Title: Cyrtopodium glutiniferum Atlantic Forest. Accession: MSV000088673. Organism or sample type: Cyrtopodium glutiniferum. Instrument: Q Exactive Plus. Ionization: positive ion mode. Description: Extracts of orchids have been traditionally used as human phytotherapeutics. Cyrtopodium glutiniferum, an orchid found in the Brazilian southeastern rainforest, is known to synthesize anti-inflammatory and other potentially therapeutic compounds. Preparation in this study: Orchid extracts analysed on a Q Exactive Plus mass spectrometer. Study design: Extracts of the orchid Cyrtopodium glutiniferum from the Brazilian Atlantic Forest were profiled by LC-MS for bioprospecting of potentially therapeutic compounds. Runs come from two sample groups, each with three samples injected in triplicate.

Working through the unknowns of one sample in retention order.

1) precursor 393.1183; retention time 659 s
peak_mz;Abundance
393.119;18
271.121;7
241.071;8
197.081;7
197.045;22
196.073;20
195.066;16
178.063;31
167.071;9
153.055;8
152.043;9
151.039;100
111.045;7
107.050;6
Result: C19H21O9+; most likely C19H20O9 as [M+H]+. No structure assigned.
Structure candidates for C19H20O9 [M+H]+, most likely first: COc1cc(C(=O)C(CO)Oc2c(OC)cc(C(=O)O)cc2OC)ccc1O (in silico) (0.18); none of these (0.82)
Assigned peaks: 107.050 C7H7O+; 111.045 C6H7O2+; 151.039 C8H7O3+; 153.055 C8H9O3+; 167.071 C9H11O3+; 178.063 C10H10O3+•; 195.066 C10H11O4+; 196.073 C10H12O4+•; 197.045 C9H9O5+; 241.071 C11H13O6+; 393.119 C19H21O9+ (precursor)

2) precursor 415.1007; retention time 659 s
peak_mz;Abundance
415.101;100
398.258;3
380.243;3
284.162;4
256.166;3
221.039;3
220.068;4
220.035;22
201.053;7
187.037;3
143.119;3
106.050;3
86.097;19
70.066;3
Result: Small ions: 143.119 C7H15N2O+, 106.050 C3H8NO3+, 86.097 C5H12N+. Possible markers: 86.097 (leucine or isoleucine immonium).

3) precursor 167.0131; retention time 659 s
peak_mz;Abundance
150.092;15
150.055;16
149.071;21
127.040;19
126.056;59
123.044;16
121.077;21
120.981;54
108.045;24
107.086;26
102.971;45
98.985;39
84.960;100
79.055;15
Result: No confident match or formula.

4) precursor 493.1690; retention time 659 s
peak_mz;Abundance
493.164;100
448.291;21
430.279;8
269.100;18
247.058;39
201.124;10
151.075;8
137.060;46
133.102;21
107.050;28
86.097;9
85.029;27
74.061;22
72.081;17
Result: Small ions: 133.102 C10H13+, 107.050 C7H7O+, 86.097 C5H12N+, 85.029 C4H5O2+, 74.061 C3H8NO+, 72.081 C4H10N+. Possible markers: 86.097 (leucine or isoleucine immonium).

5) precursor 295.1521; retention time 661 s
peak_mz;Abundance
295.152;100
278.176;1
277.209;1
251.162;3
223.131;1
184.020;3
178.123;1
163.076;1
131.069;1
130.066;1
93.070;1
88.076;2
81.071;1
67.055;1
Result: Ion formula C14H24NaO5+; adduct and structure open. This ion alone may not settle the call.

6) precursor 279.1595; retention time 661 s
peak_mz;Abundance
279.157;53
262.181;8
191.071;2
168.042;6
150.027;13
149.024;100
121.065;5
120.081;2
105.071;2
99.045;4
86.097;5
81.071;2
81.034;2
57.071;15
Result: Candidate ion formulas, none certain: C16H23O4+ (55% of fragment height). If right, neutral C16H22O4, [M+H]+. Under C16H23O4+: fragment formulas: 149.024 C8H5O3+, 121.065 C8H9O+, 57.071 C4H9+.

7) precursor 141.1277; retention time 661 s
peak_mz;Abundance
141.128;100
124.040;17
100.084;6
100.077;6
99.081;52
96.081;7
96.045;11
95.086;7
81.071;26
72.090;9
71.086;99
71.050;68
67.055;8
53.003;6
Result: C9H17O+; most likely C9H16O as [M+H]+. No structure assigned.
Structure candidates for C9H16O [M+H]+, most likely first: 1-Nonen-4-one, C=CCC(=O)CCCCC (0.12); none of these (0.88)
Assigned peaks: 67.055 C5H7+ loss of C4H10O; 71.050 C4H7O+ loss of C5H10; 71.086 C5H11+ loss of C4H6O; 81.071 C6H9+ loss of C3H8O; 95.086 C7H11+ loss of C2H6O; 99.081 C6H11O+ loss of C3H6; 141.128 C9H17O+ (precursor)

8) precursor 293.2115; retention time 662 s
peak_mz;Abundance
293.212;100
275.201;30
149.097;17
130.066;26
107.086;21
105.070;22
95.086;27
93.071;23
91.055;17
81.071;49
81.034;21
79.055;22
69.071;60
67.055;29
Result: C18H29O3+; most likely C18H28O3 as [M+H]+. No structure assigned. Likely class: Fatty Acyls.
Assigned peaks: 67.055 C5H7+; 69.071 C5H9+; 79.055 C6H7+; 81.034 C5H5O+; 81.071 C6H9+; 91.055 C7H7+; 93.071 C7H9+; 95.086 C7H11+; 105.070 C8H9+; 107.086 C8H11+; 149.097 C10H13O+; 275.201 C18H27O2+ loss of H2O; 293.212 C18H29O3+ (precursor)

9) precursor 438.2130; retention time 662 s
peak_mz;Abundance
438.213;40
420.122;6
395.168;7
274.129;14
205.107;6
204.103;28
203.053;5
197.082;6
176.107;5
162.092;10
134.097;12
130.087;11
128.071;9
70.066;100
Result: Candidate ion formulas, none certain: C22H32NO8+ (73% of fragment height). Under C22H32NO8+: fragments: 274.129 C12H20NO6+, 204.103 C12H14NO2+, 197.082 C10H13O4+, 176.107 C11H14NO+, 162.092 C10H12NO+.

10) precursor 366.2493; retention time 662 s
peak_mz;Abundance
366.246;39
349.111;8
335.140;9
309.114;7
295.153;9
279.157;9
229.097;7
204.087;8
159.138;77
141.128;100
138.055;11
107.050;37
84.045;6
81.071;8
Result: Candidate ion formulas, none certain: C17H36NO7+ (58% of fragment height). Under C17H36NO7+: assigned ions: 159.138 C9H19O2+, 141.128 C9H17O+, 107.050 C7H7O+, 81.071 C6H9+.

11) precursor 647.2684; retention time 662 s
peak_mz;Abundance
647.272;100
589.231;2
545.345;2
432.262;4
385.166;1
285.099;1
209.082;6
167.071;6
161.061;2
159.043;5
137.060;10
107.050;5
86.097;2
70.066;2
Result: Small ions: 167.071 C9H11O3+, 107.050 C7H7O+, 86.097 C5H12N+, 70.066 C4H8N+. Possible markers: 86.097 (leucine or isoleucine immonium), 70.066 (proline immonium).

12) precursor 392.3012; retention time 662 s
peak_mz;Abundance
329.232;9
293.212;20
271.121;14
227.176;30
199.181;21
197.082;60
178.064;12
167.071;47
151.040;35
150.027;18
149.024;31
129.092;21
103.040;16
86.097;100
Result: Candidate ion formulas, none certain: C20H42NO6+ (74% of fragment height). Under C20H42NO6+: fragments: 293.212 C18H29O3+, 197.082 C10H13O4+, 167.071 C9H11O3+, 151.040 C8H7O3+, 129.092 C7H13O2+, 103.040 C4H7O3+.

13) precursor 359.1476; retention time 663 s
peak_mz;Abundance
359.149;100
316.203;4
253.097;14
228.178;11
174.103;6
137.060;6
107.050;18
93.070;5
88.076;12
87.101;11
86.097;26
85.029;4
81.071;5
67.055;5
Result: Small ions: 174.103 C10H12N3+, 107.050 C7H7O+, 93.070 C7H9+, 88.076 C4H10NO+, 86.097 C5H12N+, 85.029 C4H5O2+, 81.071 C6H9+, 67.055 C5H7+. Possible markers: 86.097 (leucine or isoleucine immonium).

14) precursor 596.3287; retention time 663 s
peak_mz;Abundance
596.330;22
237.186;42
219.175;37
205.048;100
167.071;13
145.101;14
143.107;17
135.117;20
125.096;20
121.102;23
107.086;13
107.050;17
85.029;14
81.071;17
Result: C27H50NO13+; most likely C27H46O13 as [M+NH4]+. No structure assigned.
Assigned peaks: 81.071 C6H9+; 85.029 C4H5O2+; 107.050 C7H7O+; 107.086 C8H11+; 121.102 C9H13+; 125.096 C8H13O+; 135.117 C10H15+; 143.107 C8H15O2+; 145.101 C11H13+; 167.071 C9H11O3+; 219.175 C15H23O+; 237.186 C15H25O2+; 596.330 C27H50NO13+ (precursor)

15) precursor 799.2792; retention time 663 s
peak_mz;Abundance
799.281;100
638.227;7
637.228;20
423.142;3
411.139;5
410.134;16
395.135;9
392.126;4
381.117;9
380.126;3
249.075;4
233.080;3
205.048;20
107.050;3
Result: Neutral losses: C6H10O5 to 637.228. Small ions: 107.050 C7H7O+.

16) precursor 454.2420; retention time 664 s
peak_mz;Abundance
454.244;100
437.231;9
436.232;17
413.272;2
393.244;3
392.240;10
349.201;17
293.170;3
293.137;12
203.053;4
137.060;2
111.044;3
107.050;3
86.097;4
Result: Best ion formula, uncertain: C21H37NNaO8+.
Assigned peaks: 86.097 C5H12N+; 107.050 C7H7O+; 111.044 C6H7O2+; 137.060 C8H9O2+; 293.137 C14H22NaO5+; 349.201 C18H30NaO5+; 436.232 C21H35NNaO7+ loss of H2O; 454.244 C21H37NNaO8+ (precursor)

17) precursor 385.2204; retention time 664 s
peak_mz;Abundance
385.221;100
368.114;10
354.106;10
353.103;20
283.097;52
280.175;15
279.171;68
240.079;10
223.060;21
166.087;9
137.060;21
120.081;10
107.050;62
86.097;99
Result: Small ions: 166.087 C9H12NO2+, 120.081 C8H10N+, 107.050 C7H7O+, 86.097 C5H12N+. Possible markers: 86.097 (leucine or isoleucine immonium).

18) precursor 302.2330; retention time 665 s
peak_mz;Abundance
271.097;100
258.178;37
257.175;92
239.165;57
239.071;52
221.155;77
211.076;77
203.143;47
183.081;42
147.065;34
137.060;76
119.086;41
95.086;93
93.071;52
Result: C16H32NO4+; most likely C16H28O4 as [M+NH4]+. No structure assigned.
Assigned peaks: 93.071 C7H9+; 95.086 C7H11+; 119.086 C9H11+; 137.060 C8H9O2+; 147.065 C6H11O4+; 221.155 C14H21O2+ loss of C2H11NO2; 239.165 C14H23O3+ loss of C2H9NO; 257.175 C14H25O4+ loss of C2H7N

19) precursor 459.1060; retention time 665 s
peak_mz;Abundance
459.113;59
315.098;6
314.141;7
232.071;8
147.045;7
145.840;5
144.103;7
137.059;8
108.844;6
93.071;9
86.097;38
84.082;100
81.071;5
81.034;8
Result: Small ions: 144.103 C7H14NO2+, 93.071 C7H9+, 86.097 C5H12N+, 84.082 C5H10N+, 81.071 C6H9+, 81.034 C5H5O+. Possible markers: 86.097 (leucine or isoleucine immonium), 84.082 (lysine or pipecolate immonium).

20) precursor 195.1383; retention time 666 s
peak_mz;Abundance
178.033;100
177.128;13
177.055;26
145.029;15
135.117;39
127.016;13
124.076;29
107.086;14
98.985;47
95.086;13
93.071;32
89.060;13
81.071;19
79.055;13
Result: Ion formula C12H19O2+; adduct and structure open. Much of the strong signal is not assigned to this ion.

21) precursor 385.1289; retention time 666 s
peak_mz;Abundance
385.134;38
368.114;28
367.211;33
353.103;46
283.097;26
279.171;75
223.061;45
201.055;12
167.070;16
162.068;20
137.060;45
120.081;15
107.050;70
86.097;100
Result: Neutral losses: CH4O to 353.103. Small ions: 120.081 C8H10N+, 107.050 C7H7O+, 86.097 C5H12N+. Possible markers: 86.097 (leucine or isoleucine immonium).

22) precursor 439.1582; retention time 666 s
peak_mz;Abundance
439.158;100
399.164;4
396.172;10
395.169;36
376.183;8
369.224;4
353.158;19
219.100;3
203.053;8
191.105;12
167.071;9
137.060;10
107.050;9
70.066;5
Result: Neutral losses: CO2 to 395.169, C3H2O3 to 353.158. Small ions: 107.050 C7H7O+.

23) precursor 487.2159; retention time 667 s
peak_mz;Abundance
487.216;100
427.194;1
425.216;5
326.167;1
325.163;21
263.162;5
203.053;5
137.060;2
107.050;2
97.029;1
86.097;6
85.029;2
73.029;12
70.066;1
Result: Neutral losses: C6H10O5 to 325.163. Small ions: 107.050 C7H7O+, 97.029 C5H5O2+, 86.097 C5H12N+, 85.029 C4H5O2+, 70.066 C4H8N+. Possible markers: 86.097 (leucine or isoleucine immonium).

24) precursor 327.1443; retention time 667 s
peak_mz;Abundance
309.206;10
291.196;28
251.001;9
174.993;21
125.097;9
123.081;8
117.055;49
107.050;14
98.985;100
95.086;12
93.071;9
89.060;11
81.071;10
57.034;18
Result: Ion formula C16H23O7+; adduct and structure open. This ion alone may not settle the call. Much of the strong signal is not assigned to this ion.

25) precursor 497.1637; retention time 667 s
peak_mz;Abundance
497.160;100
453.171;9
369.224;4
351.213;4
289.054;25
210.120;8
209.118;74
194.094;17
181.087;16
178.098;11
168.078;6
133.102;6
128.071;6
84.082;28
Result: Small ions: 168.078 C7H10N3O2+, 133.102 C10H13+, 128.071 C6H10NO2+, 84.082 C5H10N+. Possible markers: 84.082 (lysine or pipecolate immonium).

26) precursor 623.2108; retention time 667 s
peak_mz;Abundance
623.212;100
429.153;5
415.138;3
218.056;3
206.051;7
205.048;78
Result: C31H36NaO12+; most likely C31H36O12 as [M+Na]+. No structure assigned.
Assigned peaks: 205.048 C9H10NaO4+; 429.153 C21H26NaO8+; 623.212 C31H36NaO12+ (precursor)

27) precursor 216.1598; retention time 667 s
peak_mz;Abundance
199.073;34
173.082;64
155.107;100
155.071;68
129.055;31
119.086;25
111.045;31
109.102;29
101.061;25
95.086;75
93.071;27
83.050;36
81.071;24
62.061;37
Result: C11H22NO3+; most likely C11H21NO3 as [M+H]+. No structure assigned.
Assigned peaks: 62.061 C2H8NO+; 81.071 C6H9+; 83.050 C5H7O+; 93.071 C7H9+; 95.086 C7H11+; 101.061 C5H9O2+; 109.102 C8H13+; 111.045 C6H7O2+; 119.086 C9H11+ loss of C2H11NO3; 129.055 C6H9O3+ loss of C5H13N; 155.107 C9H15O2+ loss of C2H7NO

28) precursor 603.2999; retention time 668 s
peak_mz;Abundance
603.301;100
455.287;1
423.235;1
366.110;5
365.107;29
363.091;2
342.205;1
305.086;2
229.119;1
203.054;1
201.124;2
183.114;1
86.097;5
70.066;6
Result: Small ions: 86.097 C5H12N+, 70.066 C4H8N+. Possible markers: 86.097 (leucine or isoleucine immonium), 70.066 (proline immonium).

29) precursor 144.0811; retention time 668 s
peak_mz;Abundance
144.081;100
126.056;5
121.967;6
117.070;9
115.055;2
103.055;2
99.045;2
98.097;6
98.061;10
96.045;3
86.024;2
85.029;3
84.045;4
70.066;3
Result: Best ion formula, uncertain: C10H10N+.
